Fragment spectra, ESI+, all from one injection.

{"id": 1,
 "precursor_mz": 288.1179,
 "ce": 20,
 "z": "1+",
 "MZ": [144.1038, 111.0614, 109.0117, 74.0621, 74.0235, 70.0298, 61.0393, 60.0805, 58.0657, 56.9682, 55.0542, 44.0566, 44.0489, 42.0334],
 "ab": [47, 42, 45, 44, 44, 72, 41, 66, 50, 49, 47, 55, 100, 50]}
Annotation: By mass alone: 74.0235 C2H4NO2+, 60.0805 C3H10N+, 55.0542 C4H7+, 44.0489 C2H6N+, 42.0334 C2H4N+. Elutes at 216 s.

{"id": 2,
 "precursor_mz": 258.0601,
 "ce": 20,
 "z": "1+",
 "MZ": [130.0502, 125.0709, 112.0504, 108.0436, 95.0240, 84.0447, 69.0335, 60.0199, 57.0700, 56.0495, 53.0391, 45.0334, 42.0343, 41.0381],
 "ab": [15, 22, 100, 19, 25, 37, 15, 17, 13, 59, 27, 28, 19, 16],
 "ion": ["C5H8NO3+ (C5H4O4 lost)", "", "", "C6H6NO+ (C4H6O6 lost)", "", "C4H6NO+ (C6H6O6 lost)", "C4H5O+ (C6H7NO6 lost)", "", "C4H9+", "C3H6N+", "C4H5+", "C2H5O+", "C2H4N+", "C3H5+"]}
Annotation: Ion formula C10H12NO7+; adduct and structure open. Possibly formed in the source. (p = 0.93). Elutes at 217 s.

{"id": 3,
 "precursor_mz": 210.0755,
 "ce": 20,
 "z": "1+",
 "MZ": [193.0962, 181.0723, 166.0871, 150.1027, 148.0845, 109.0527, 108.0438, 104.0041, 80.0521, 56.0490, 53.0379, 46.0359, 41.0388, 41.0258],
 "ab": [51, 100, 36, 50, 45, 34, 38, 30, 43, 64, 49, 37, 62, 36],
 "ion": ["", "C9H11NO3+•", "", "", "", "C6H7NO+•", "C6H6NO+ (C4H6O3 lost)", "", "", "C3H6N+ (C7H6O4 lost)", "C4H5+ (C6H7NO4 lost)", "", "C3H5+ (C7H7NO4 lost)", ""]}
Annotation: Tentative composition C10H12NO4+. A better scan would help confirm this. (p = 0.77). Elutes at 217 s.

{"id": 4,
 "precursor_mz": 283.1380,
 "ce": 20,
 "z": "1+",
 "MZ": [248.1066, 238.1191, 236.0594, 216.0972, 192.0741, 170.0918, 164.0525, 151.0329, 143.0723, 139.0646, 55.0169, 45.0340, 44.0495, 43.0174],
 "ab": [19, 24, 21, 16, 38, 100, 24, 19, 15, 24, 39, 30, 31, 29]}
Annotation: Losses from the precursor: C3H9NO2 to 192.0741. By mass alone: 170.0918 C7H12N3O2+, 44.0495 C2H6N+, 43.0174 C2H3O+. Elutes at 221 s.

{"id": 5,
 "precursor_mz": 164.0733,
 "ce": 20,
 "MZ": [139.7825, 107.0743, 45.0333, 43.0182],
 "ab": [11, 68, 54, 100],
 "ion": ["", "", "C2H5O+ (C4H9NOS lost)", "C2H3O+ (C4H11NOS lost)"]}
Annotation: Tentative composition C6H14NO2S+. (p = 0.89). Elutes at 222 s.

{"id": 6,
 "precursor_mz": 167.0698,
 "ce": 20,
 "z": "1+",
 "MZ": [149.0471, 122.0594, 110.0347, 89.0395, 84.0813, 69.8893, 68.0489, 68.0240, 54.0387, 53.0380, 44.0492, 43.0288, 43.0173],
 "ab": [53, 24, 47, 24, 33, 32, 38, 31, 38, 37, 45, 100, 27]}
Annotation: By mass alone: 122.0594 C7H8NO+, 110.0347 C4H4N3O+, 53.0380 C4H5+, 44.0492 C2H6N+, 43.0173 C2H3O+. Elutes at 222 s.

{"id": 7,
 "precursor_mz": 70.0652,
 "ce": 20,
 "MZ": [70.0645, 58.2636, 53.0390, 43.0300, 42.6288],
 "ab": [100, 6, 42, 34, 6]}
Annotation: Ion formula C4H8N+; adduct and structure open. Possibly formed in the source. Elutes at 222 s.

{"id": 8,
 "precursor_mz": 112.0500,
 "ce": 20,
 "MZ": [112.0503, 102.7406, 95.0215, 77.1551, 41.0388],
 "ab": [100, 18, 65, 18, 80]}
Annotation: Ion formula C4H6N3O+; adduct and structure open. A better scan would help confirm this. Elutes at 226 s.

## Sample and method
Sample origin: Homo sapiens
Instrument: Bruker TIMS tof MS
This injection: material: urine; extract: FASP residue (concentrate); chromatography: Reversed phase; Bruker Intensity Solo 1.8 C18-2 (2.1 × 100 mm 1.8 μm 90 Å)
Project: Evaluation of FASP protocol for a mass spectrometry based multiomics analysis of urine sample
